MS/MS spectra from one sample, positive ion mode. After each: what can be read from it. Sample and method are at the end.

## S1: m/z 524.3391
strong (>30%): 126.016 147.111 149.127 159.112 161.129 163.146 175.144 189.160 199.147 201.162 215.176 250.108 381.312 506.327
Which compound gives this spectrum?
The ion is C29H50NO5S+. This scan alone may not settle the call. Much of the strong signal is not assigned to this ion. Observed at 318 s.

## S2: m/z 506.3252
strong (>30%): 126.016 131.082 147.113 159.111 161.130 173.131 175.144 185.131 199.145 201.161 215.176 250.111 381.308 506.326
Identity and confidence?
Likely formula C29H51NO6S ([M+H-2H2O]+, ion C29H48NO4S+). Much of the strong signal is not assigned to this ion. Observed at 319 s.

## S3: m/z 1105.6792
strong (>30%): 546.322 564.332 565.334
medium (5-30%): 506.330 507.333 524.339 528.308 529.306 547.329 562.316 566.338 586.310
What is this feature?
Tentative composition C58H102N2NaO12S2+. Much of the strong signal is not assigned to this ion. Observed at 325 s.

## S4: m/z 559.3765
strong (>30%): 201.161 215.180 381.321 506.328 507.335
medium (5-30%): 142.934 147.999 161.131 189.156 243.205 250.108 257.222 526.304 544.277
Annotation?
Likely formula C29H51NO6S ([M+NH4]+, ion C29H55N2O6S+). Class: Steroids and steroid derivatives. Observed at 326 s.
Ranked candidates for C29H51NO6S [M+NH4]+: 0.40 3alpha,7alpha-dihydroxy-5beta-cholestan-26-oyl taurine, CC(CCCC(C)C1CCC2C3C(O)CC4CC(O)CCC4(C)C3CCC12C)C(=O)NCCS(=O)(=O)O; 0.06 CC(C)OS(=O)(=O)CCNC(=O)CCC(C)C1CCC2C3C(O)CC4CC(O)CCC4(C)C3CCC12C; 0.03 CC(C)C(CS(=O)(=O)O)NC(=O)CCC(C)C1CCC2C3CCC4CC(O)CCC4(C)C3CC(O)C12C; 0.51 something else
Fragment ions: 161.131 = C12H17+; 201.161 = C10H21N2O2+; 215.180 = C16H23+; 243.205 = C13H27N2O2+; 250.108 = C13H16NO4+; 257.222 = C14H29N2O2+; 381.321 = C24H45OS+ (C5H10N2O5 lost); 506.328 = C29H48NO4S+ (2 H2O + NH3 lost)

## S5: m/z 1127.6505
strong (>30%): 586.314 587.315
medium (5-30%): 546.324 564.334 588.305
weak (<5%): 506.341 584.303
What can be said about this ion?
The ion is C60H96NaO18+. Another ion of the same compound would help confirm this. Much of the strong signal is not assigned to this ion. Observed at 329 s.

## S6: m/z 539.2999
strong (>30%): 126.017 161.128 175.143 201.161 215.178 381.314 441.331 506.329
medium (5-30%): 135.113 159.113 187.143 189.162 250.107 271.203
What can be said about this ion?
Likely formula C27H48O7S ([M+Na]+, ion C27H48NaO7S+). Class: Steroids and steroid derivatives. This scan alone may not settle the call. Observed at 331 s.
Fragment ions: 441.331 = C27H46NaO3+ (H2O4S lost)

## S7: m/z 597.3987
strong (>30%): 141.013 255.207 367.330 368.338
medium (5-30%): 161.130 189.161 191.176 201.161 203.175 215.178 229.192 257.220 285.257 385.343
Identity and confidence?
The ion is C33H57O9+. This scan alone may not settle the call. Observed at 338 s.

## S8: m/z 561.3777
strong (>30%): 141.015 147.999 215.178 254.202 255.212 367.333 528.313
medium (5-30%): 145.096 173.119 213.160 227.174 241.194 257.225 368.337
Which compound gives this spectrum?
Tentative composition C33H53O7+. Observed at 338 s.
Ranked candidates for C33H52O7 [M+H]+: 0.29 Vitamin D3 glucosiduronate, C=C1CCC(OC2OC(C(=O)O)C(O)C(O)C2O)CC1=CC=C1CCCC2(C)C1CCC2C(C)CCCC(C)C; 0.71 something else
Fragment ions: 215.178 = C16H23+; 241.194 = C18H25+; 255.212 = C19H27+; 257.225 = C19H29+; 367.333 = C27H43+ (C6H10O7 lost)

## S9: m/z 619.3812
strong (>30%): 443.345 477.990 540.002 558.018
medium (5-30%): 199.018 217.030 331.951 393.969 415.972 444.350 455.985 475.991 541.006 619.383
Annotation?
Tentative composition C33H56NaO9+. Much of the strong signal is not assigned to this ion. Observed at 339 s.

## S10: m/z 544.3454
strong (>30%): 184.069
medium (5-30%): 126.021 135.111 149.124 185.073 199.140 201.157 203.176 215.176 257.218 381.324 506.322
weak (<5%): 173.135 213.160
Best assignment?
Tentative composition C29H52NO6S+. What was isolated is the M+2 isotope of that ion. Observed at 341 s.

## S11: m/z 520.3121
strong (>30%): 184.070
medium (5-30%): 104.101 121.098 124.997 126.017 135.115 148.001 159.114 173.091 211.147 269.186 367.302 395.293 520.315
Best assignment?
Tentative composition C24H50NNaO7P+. What was isolated is the M+2 isotope of that ion. Observed at 344 s.

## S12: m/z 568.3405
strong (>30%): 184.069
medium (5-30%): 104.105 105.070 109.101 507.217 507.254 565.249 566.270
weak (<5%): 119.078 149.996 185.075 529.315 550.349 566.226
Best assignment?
The ion is C30H51NO7P+. Much of the strong signal is not assigned to this ion. Observed at 346 s.

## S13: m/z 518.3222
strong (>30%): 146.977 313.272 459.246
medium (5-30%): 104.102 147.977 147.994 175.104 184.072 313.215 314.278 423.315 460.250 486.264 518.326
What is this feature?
Likely the lipid LPC 16:0 (C24H50NO7P, [M+Na]+). Observed at 353 s.
Fragment ions: 147.977 = CH4NNaO4P+; 313.272 = C19H37O3+; 459.246 = C21H41NaO7P+ (C3H9N lost); 518.326 = C24H50NNaO7P+ precursor

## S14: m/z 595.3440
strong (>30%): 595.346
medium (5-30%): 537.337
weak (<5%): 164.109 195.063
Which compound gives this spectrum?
Tentative composition C32H51O10+. This scan alone may not settle the call. Observed at 369 s.
Ranked candidates for C32H50O10 [M+H]+: 0.10 Strevertene B, CCC1C(=O)OC(C)C(C)C=CC=CC=CC=CC=CC(O)C(C(=O)O)C(O)CC(O)CCCC(O)CC(O)CC1O; 0.04 Irijimaside D, C=CCCC=CC=CC1CC(C)=CC(OC)CC2OC(O)(CC(OC3OC(C)C(O)C(O)C3OC)C2C)C(C)C(=O)O1; 0.86 something else
Fragment ions: 195.063 = C10H11O4+; 537.337 = C30H49O8+ (C2H2O2 lost); 595.346 = C32H51O10+ precursor

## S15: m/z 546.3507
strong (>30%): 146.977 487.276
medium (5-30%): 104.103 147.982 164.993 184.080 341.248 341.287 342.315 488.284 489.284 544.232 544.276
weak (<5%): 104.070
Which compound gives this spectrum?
A weak lead: LPC 18:0, C26H54NO7P, [M+Na]+. Observed at 384 s.
Fragment ions: 104.070 = C4H10NO2+; 164.993 = C2H7NaO5P+; 487.276 = C23H45NaO7P+ (C3H9N lost)

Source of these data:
Source given for the study: animalia
MS platform: maXis
Preparation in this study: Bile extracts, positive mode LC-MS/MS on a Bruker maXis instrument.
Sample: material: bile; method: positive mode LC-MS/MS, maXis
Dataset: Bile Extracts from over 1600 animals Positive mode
Tags: Bile Acids, Animals, Bile Salts
